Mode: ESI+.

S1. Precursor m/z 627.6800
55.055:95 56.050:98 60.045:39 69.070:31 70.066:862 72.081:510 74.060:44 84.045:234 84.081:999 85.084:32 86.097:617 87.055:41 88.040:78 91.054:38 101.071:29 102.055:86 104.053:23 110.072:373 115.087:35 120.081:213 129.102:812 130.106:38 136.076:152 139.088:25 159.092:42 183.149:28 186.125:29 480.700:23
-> Fragments with one fitting formula: 136.076 C8H10NO+, 129.102 C6H13N2O+, 120.081 C8H10N+, 110.072 C5H8N3+, 102.055 C4H8NO2+, 88.040 C3H6NO2+, 86.097 C5H12N+, 84.081 C5H10N+, 84.045 C4H6NO+, 72.081 C4H10N+, 70.066 C4H8N+, 56.050 C3H6N+, 55.055 C4H7+. Formula: undetermined. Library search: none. It comes off at 3.5 min.

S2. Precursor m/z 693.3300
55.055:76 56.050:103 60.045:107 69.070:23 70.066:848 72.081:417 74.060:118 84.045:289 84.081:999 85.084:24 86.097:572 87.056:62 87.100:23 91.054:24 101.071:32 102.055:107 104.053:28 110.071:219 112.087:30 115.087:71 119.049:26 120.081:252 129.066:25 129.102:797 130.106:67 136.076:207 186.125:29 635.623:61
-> Fragments with one fitting formula: 136.076 C8H10NO+, 129.102 C6H13N2O+, 120.081 C8H10N+, 115.087 C5H11N2O+, 110.071 C5H8N3+, 102.055 C4H8NO2+, 87.056 C3H7N2O+, 86.097 C5H12N+, 84.081 C5H10N+, 84.045 C4H6NO+, 74.060 C3H8NO+, 72.081 C4H10N+, 70.066 C4H8N+, 60.045 C2H6NO+, 56.050 C3H6N+, 55.055 C4H7+. Formula: undetermined. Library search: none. It comes off at 3.7 min.

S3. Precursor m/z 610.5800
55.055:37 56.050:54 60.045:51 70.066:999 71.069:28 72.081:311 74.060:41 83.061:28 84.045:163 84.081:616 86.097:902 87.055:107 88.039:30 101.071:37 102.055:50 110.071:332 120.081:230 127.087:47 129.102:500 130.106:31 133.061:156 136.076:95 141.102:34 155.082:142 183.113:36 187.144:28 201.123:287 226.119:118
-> Fragments with one fitting formula: 155.082 C7H11N2O2+, 136.076 C8H10NO+, 129.102 C6H13N2O+, 120.081 C8H10N+, 110.071 C5H8N3+, 87.055 C3H7N2O+, 86.097 C5H12N+, 84.081 C5H10N+, 84.045 C4H6NO+, 72.081 C4H10N+, 70.066 C4H8N+, 60.045 C2H6NO+, 56.050 C3H6N+. Formula: undetermined. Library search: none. It comes off at 3.7 min.

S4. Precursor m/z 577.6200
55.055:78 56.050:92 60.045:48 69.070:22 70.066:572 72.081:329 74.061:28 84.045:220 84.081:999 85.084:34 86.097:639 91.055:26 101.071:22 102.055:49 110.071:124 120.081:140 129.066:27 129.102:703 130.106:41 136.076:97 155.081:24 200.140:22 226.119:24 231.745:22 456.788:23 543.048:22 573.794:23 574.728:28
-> Fragments with one fitting formula: 136.076 C8H10NO+, 129.102 C6H13N2O+, 120.081 C8H10N+, 110.071 C5H8N3+, 86.097 C5H12N+, 84.081 C5H10N+, 84.045 C4H6NO+, 72.081 C4H10N+, 70.066 C4H8N+, 56.050 C3H6N+, 55.055 C4H7+. Formula: undetermined. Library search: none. It comes off at 3.7 min.

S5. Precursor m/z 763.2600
55.055:70[C4H7+] 56.050:226[C3H6N+] 60.045:136[C2H6NO+] 61.011:60[C2H5S+] 69.070:46[C5H9+] 70.065:557[C4H8N+] 72.081:515[C4H10N+] 74.060:97[C3H8NO+] 84.045:385[C4H6NO+] 84.081:999[C5H10N+] 85.084:47 86.097:695[C5H12N+] 87.055:83[C3H7N2O+] 88.039:70[C3H6NO2+] 101.071:135[C4H9N2O+] 102.055:209[C4H8NO2+] 104.053:148[C4H10NS+] 110.071:275[C5H8N3+] 112.039:62[C5H6NO2+] 120.081:566[C8H10N+] 121.085:61 129.066:80[C5H9N2O2+] 129.102:829[C6H13N2O+] 136.076:262[C8H10NO+] 155.082:49[C7H11N2O2+] 159.092:106[C10H11N2+] 173.129:50[C8H17N2O2+] 233.165:65[C14H21N2O+]
-> Best ion formula, uncertain: C33H43N6O13S+. Estimated probability 0.52. It comes off at 3.9 min.

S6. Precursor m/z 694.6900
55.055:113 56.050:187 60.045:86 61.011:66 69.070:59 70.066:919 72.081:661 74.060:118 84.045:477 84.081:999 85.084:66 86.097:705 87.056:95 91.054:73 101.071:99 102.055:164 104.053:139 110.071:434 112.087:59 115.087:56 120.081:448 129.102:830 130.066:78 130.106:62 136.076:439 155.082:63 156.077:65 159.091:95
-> Fragments with one fitting formula: 156.077 C6H10N3O2+, 155.082 C7H11N2O2+, 136.076 C8H10NO+, 130.066 C9H8N+, 129.102 C6H13N2O+, 120.081 C8H10N+, 115.087 C5H11N2O+, 112.087 C5H10N3+, 110.071 C5H8N3+, 102.055 C4H8NO2+, 101.071 C4H9N2O+, 91.054 C7H7+, 87.056 C3H7N2O+, 86.097 C5H12N+, 84.081 C5H10N+, 84.045 C4H6NO+, 74.060 C3H8NO+, 72.081 C4H10N+, 70.066 C4H8N+, 69.070 C5H9+, 60.045 C2H6NO+, 56.050 C3H6N+, 55.055 C4H7+. Formula: undetermined. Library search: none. It comes off at 4.0 min.

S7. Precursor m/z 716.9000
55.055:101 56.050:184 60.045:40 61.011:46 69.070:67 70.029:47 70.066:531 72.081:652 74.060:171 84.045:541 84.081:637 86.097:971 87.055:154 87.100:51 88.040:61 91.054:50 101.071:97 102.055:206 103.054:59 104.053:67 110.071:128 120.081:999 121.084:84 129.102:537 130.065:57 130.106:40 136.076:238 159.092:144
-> Fragments with one fitting formula: 159.092 C10H11N2+, 136.076 C8H10NO+, 130.065 C9H8N+, 129.102 C6H13N2O+, 120.081 C8H10N+, 110.071 C5H8N3+, 103.054 C8H7+, 102.055 C4H8NO2+, 101.071 C4H9N2O+, 91.054 C7H7+, 88.040 C3H6NO2+, 87.055 C3H7N2O+, 86.097 C5H12N+, 84.081 C5H10N+, 84.045 C4H6NO+, 74.060 C3H8NO+, 72.081 C4H10N+, 70.066 C4H8N+, 69.070 C5H9+, 56.050 C3H6N+, 55.055 C4H7+. Formula: undetermined. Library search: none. It comes off at 4.3 min.

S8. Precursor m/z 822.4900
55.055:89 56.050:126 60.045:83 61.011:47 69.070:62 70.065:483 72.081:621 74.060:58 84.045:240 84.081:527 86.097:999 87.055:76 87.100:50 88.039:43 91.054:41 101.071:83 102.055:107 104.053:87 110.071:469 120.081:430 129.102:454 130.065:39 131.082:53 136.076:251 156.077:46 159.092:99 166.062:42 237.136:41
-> Fragments with one fitting formula: 159.092 C10H11N2+, 136.076 C8H10NO+, 131.082 C5H11N2O2+, 129.102 C6H13N2O+, 120.081 C8H10N+, 110.071 C5H8N3+, 102.055 C4H8NO2+, 101.071 C4H9N2O+, 87.055 C3H7N2O+, 86.097 C5H12N+, 84.081 C5H10N+, 84.045 C4H6NO+, 74.060 C3H8NO+, 72.081 C4H10N+, 70.065 C4H8N+, 69.070 C5H9+, 60.045 C2H6NO+, 56.050 C3H6N+, 55.055 C4H7+. Formula: undetermined. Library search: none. It comes off at 4.7 min.

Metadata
Species: Mus musculus
Acquired on: Q Exactive
Study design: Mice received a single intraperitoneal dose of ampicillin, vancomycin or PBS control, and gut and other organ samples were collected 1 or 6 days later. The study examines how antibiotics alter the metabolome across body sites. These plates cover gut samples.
Extract: methanol-water (1:1)
Method: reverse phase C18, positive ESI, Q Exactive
Title: ABX 3D Mouse Plates 1-16
Accession: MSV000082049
